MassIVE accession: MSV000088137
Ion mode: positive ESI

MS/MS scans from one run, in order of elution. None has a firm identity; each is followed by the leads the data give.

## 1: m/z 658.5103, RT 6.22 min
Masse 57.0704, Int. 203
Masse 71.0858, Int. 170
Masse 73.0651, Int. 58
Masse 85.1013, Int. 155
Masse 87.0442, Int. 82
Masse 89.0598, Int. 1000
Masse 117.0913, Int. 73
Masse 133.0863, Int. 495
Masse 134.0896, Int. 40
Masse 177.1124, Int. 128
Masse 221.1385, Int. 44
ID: Tentatively C13-Alcohol-10-ethoxylate, CCCCCCCCCCCCCOCCOCCOCCOCCOCCOCCOCCOCCOCCOCCO or a related isomer (C33H68O11, [M+NH4]+). Likely class: Organooxygen compounds. Estimated probability 0.52.
Annotated peaks: 221.1385 C10H21O5+ | 177.1124 C8H17O4+ | 133.0863 C6H13O3+ | 117.0913 C6H13O2+ | 89.0598 C4H9O2+ | 87.0442 C4H7O2+ | 85.1013 C6H13+ | 73.0651 C4H9O+ | 71.0858 C5H11+ | 57.0704 C4H9+
Chance of each structure for C33H68O11 [M+NH4]+: C13-Alcohol-10-ethoxylate, CCCCCCCCCCCCCOCCOCCOCCOCCOCCOCCOCCOCCOCCOCCO 38% | CC(C)CCCCCCCCCCOCCOCCOCCOCCOCCOCCOCCOCCOCCOCCO 4% | none of these 58%

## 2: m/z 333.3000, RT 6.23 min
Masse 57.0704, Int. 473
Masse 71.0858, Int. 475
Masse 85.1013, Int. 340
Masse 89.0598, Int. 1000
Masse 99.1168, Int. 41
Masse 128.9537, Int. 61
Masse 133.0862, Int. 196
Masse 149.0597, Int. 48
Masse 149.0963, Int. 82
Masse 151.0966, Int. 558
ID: Tentatively 2-[2-(2-tridecoxyethoxy)ethoxy]ethanol, CCCCCCCCCCCCCOCCOCCOCCO or a related isomer (C19H40O4, [M+H]+). Estimated probability 0.64.
Annotated peaks: 151.0966 C6H15O4+ (loss of C13H26) | 99.1168 C7H15+ | 85.1013 C6H13+ | 71.0858 C5H11+ | 57.0704 C4H9+
Chance of each structure for C19H40O4 [M+H]+: 2-[2-(2-tridecoxyethoxy)ethoxy]ethanol, CCCCCCCCCCCCCOCCOCCOCCO 64% | 2-[2-[2-(11-methyldodecoxy)ethoxy]ethoxy]ethanol, CC(C)CCCCCCCCCCOCCOCCOCCO 4% | none of these 32%

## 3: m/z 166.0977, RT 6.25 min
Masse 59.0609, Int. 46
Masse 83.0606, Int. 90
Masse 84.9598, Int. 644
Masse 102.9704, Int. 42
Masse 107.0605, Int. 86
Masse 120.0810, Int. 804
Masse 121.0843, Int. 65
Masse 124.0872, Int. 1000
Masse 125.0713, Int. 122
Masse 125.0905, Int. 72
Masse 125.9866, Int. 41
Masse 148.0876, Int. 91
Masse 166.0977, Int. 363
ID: Ion C8H12N3O+, likely [M+H]+ of C8H11N3O; structure open.

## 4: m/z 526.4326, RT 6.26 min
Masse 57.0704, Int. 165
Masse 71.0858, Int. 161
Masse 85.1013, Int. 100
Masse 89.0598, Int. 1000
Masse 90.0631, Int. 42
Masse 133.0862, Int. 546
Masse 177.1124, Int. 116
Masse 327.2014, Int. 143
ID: Tentatively CCCCCCCCCCCCCOCCOCCOCCOCCOCCOCCOCCO or a related isomer (C27H56O8, [M+NH4]+). Likely class: Organooxygen compounds. Estimated probability 0.70.
Annotated peaks: 327.2014 C14H31O8+ (loss of C13H29N) | 85.1013 C6H13+ | 71.0858 C5H11+ | 57.0704 C4H9+
Chance of each structure for C27H56O8 [M+NH4]+: CCCCCCCCCCCCCOCCOCCOCCOCCOCCOCCOCCO 70% | CC(C)CCCCCCCCCCOCCOCCOCCOCCOCCOCCOCCO 4% | none of these 26%

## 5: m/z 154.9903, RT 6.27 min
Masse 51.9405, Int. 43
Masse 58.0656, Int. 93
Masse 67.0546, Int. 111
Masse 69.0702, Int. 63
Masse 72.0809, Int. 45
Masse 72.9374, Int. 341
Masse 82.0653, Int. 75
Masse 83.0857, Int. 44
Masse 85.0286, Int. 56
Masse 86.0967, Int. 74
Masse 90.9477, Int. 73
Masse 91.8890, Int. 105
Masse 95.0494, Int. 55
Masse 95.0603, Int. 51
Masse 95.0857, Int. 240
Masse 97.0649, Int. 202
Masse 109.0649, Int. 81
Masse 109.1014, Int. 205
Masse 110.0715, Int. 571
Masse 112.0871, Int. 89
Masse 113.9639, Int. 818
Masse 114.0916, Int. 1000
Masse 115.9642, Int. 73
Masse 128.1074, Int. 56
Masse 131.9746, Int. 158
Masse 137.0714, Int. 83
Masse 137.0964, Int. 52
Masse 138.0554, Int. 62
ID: Probably not a sample metabolite as such: iron adduct ion, FeC4H7N2O+. This scan alone may not settle the call. Estimated probability 0.94.

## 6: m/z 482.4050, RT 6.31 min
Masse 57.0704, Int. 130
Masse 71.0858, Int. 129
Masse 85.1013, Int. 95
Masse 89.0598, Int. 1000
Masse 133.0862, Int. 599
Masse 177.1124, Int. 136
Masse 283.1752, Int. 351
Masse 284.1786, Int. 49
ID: Ion C25H56NO7+, likely [M+NH4]+ of C25H52O7; structure open. Likely class: Organooxygen compounds. Estimated probability 0.87.
Annotated peaks: 283.1752 C12H27O7+ (loss of C13H29N) | 85.1013 C6H13+ | 71.0858 C5H11+ | 57.0704 C4H9+
Chance of each structure for C25H52O7 [M+NH4]+: CCCCCCCCCCCCCOCCOCCOCCOCCOCCOCCO 27% | CCCCCCCCCCCC(C)OCCOCCOCCOCCOCCOCCO (in silico) 8% | none of these 65%

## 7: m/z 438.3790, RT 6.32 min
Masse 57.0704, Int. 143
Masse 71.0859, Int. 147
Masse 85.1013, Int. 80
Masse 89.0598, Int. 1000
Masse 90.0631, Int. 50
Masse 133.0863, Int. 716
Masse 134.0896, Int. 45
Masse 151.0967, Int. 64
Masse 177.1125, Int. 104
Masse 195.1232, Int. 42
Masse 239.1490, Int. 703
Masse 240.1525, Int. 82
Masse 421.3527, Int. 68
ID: Ion C23H52NO6+, likely [M+NH4]+ of C23H48O6; structure open. Likely class: Organooxygen compounds. Estimated probability 0.90.
Annotated peaks: 421.3527 C23H49O6+ (loss of NH3) | 239.1490 C10H23O6+ (loss of C13H29N) | 195.1232 C8H19O5+ | 151.0967 C6H15O4+ | 85.1013 C6H13+ | 71.0859 C5H11+ | 57.0704 C4H9+
Chance of each structure for C23H48O6 [M+NH4]+: 2-[2-[2-[2-(2-tridecoxyethoxy)ethoxy]ethoxy]ethoxy]ethanol, CCCCCCCCCCCCCOCCOCCOCCOCCOCCO 13% | CCCCCCCCCCCC(C)OCCOCCOCCOCCOCCO (in silico) 8% | CCCCCCCC(CCCCC)OCCOCCOCCOCCOCCO 3% | none of these 76%

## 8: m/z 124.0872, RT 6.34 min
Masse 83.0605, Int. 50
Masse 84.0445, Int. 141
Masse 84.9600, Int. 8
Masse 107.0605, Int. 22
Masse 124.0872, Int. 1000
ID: Tentative composition C6H10N3+.

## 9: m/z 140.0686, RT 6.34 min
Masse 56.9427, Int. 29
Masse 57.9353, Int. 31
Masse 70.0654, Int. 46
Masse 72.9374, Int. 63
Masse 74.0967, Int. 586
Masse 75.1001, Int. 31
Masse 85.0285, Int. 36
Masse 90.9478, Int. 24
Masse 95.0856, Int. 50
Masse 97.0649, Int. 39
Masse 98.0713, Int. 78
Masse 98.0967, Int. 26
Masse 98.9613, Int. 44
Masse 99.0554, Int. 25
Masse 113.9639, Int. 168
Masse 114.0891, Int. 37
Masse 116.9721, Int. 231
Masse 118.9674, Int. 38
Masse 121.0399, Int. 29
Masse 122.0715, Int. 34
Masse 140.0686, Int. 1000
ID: Low-mass fragments fit 98.0713 C4H8N3+, 70.0654 C4H8N+. Formula: undetermined. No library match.

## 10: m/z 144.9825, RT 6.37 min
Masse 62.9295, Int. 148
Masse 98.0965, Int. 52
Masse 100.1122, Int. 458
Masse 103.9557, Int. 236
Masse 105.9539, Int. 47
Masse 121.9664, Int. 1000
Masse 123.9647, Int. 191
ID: Likely inorganic or metal-containing ion. Estimated probability 0.80.

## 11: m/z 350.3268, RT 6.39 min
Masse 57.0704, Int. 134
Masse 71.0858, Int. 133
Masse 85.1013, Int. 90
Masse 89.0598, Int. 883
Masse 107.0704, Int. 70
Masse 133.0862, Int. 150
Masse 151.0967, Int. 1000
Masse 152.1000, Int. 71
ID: Tentatively 2-[2-(2-tridecoxyethoxy)ethoxy]ethanol, CCCCCCCCCCCCCOCCOCCOCCO or a related isomer (C19H40O4, [M+NH4]+). Likely class: Organooxygen compounds. Estimated probability 0.59.
Annotated peaks: 151.0967 C6H15O4+ (loss of C13H29N) | 107.0704 C4H11O3+ | 85.1013 C6H13+ | 71.0858 C5H11+ | 57.0704 C4H9+
Chance of each structure for C19H40O4 [M+NH4]+: 2-[2-(2-tridecoxyethoxy)ethoxy]ethanol, CCCCCCCCCCCCCOCCOCCOCCO 59% | 2-[2-[2-(11-methyldodecoxy)ethoxy]ethoxy]ethanol, CC(C)CCCCCCCCCCOCCOCCOCCO 7% | none of these 34%

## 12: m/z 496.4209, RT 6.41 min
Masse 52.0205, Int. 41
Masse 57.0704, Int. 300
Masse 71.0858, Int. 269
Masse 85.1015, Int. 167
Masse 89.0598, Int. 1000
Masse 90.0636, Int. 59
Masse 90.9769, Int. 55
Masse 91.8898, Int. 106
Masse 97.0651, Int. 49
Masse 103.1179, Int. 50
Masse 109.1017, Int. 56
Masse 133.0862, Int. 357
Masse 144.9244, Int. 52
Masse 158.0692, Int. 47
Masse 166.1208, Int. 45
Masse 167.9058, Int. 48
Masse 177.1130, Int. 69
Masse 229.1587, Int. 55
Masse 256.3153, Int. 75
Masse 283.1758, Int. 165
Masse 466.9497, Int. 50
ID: Tentatively 3,6,9,12,15,18-Hexaoxadotriacontan-1-ol, CCCCCCCCCCCCCCOCCOCCOCCOCCOCCOCCO or a related isomer (C26H54O7, [M+NH4]+). Likely class: Organooxygen compounds. Estimated probability 0.56.
Annotated peaks: 283.1758 C12H27O7+ | 229.1587 C16H21O+ | 109.1017 C8H13+ | 97.0651 C6H9O+ | 85.1015 C6H13+ | 71.0858 C5H11+ | 57.0704 C4H9+
Chance of each structure for C26H54O7 [M+NH4]+: 3,6,9,12,15,18-Hexaoxadotriacontan-1-ol, CCCCCCCCCCCCCCOCCOCCOCCOCCOCCOCCO 56% | none of these 44%

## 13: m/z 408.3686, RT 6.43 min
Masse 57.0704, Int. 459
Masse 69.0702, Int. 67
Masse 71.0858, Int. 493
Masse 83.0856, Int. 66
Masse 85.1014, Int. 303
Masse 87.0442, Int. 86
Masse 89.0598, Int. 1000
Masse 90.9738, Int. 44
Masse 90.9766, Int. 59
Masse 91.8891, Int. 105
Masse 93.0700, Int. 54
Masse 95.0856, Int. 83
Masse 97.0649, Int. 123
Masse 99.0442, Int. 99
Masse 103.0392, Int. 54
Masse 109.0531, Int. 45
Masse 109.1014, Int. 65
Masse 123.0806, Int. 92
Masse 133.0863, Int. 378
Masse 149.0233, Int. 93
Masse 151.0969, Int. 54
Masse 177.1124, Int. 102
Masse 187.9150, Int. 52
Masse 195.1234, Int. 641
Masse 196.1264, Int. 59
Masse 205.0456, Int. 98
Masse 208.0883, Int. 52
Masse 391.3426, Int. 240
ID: Tentatively 2-[2-[2-(2-tetradecoxyethoxy)ethoxy]ethoxy]ethanol, CCCCCCCCCCCCCCOCCOCCOCCOCCO or a related isomer (C22H46O5, [M+NH4]+). Likely class: Organooxygen compounds. Estimated probability 0.67.
Annotated peaks: 391.3426 C22H47O5+ (loss of NH3) | 195.1234 C8H19O5+ | 151.0969 C6H15O4+ | 123.0806 C8H11O+ | 109.1014 C8H13+ | 103.0392 C4H7O3+ | 99.0442 C5H7O2+ | 97.0649 C6H9O+ | 95.0856 C7H11+ | 93.0700 C7H9+ | 87.0442 C4H7O2+ | 85.1014 C6H13+ | 83.0856 C6H11+ | 71.0858 C5H11+ | 69.0702 C5H9+ | 57.0704 C4H9+
Chance of each structure for C22H46O5 [M+NH4]+: 2-[2-[2-(2-tetradecoxyethoxy)ethoxy]ethoxy]ethanol, CCCCCCCCCCCCCCOCCOCCOCCOCCO 67% | none of these 33%

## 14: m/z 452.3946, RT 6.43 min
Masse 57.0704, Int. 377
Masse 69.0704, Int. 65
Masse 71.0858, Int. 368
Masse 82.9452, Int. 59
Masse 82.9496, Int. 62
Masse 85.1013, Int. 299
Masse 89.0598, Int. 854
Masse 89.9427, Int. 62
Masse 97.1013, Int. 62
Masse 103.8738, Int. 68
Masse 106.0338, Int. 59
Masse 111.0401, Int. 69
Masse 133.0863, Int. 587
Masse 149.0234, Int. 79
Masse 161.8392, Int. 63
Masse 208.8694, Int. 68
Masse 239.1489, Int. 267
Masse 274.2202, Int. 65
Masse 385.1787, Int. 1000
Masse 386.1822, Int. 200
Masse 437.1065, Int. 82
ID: Composition C24H54NO6+; not identified further. Estimated probability 0.98.
Annotated peaks: 239.1489 C10H23O6+ | 97.1013 C7H13+ | 85.1013 C6H13+ | 71.0858 C5H11+ | 69.0704 C5H9+ | 57.0704 C4H9+

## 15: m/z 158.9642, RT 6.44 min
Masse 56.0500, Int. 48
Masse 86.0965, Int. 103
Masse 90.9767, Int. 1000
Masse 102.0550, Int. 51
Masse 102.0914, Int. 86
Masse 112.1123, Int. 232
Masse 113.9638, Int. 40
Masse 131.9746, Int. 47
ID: Formula: undetermined. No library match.

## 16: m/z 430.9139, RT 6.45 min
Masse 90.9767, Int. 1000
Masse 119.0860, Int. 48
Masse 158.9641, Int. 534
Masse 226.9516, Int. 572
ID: Probably not a sample metabolite as such: salt cluster ion, C6H6O12Na7+. Estimated probability 0.84.

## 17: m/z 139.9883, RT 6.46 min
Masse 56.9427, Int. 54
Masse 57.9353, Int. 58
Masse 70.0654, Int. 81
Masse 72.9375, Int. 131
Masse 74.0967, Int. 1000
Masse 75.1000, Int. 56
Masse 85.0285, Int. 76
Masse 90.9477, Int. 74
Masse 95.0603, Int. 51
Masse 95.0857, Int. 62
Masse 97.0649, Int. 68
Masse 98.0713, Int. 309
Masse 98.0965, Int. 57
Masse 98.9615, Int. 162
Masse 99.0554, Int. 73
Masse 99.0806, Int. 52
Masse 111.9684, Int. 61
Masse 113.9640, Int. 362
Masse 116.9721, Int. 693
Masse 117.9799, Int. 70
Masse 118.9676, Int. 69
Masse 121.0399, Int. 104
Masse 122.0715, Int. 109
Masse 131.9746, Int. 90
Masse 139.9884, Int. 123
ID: Likely inorganic or metal-containing ion. This scan alone may not settle the call. Estimated probability 0.78.

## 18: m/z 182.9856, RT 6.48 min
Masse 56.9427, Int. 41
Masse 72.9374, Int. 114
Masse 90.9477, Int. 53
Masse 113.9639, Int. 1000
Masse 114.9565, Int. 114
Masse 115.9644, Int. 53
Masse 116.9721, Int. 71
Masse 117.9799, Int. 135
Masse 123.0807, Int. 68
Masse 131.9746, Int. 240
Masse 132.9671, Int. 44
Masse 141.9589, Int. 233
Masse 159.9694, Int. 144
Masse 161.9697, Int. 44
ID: Likely inorganic or metal-containing ion. Estimated probability 0.80.

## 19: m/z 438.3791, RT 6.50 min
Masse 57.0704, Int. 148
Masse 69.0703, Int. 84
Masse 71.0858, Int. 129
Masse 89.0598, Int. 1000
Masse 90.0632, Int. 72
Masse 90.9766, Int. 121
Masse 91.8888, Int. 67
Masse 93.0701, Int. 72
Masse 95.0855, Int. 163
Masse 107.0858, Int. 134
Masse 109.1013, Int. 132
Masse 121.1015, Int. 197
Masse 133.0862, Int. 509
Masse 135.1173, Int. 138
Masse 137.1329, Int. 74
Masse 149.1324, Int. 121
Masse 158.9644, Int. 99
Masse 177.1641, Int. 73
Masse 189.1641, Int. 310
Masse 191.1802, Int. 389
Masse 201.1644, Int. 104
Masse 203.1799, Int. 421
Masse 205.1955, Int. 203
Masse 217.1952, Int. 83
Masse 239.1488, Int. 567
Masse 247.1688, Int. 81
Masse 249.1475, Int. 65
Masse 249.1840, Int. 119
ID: Ion C23H52NO6+, likely [M+NH4]+ of C23H48O6; structure open. This scan alone may not settle the call. Estimated probability 0.92.
Annotated peaks: 239.1488 C10H23O6+ (loss of C13H29N) | 217.1952 C16H25+ | 205.1955 C15H25+ | 203.1799 C15H23+ | 201.1644 C15H21+ | 191.1802 C14H23+ | 189.1641 C14H21+ | 177.1641 C13H21+ | 149.1324 C11H17+ | 137.1329 C10H17+ | 135.1173 C10H15+ | 121.1015 C9H13+ | 109.1013 C8H13+ | 107.0858 C8H11+ | 95.0855 C7H11+ | 93.0701 C7H9+ | 71.0858 C5H11+ | 69.0703 C5H9+ | 57.0704 C4H9+
Chance of each structure for C23H48O6 [M+NH4]+: 2-[2-[2-[2-(2-tridecoxyethoxy)ethoxy]ethoxy]ethoxy]ethanol, CCCCCCCCCCCCCOCCOCCOCCOCCOCCO 30% | none of these 70%
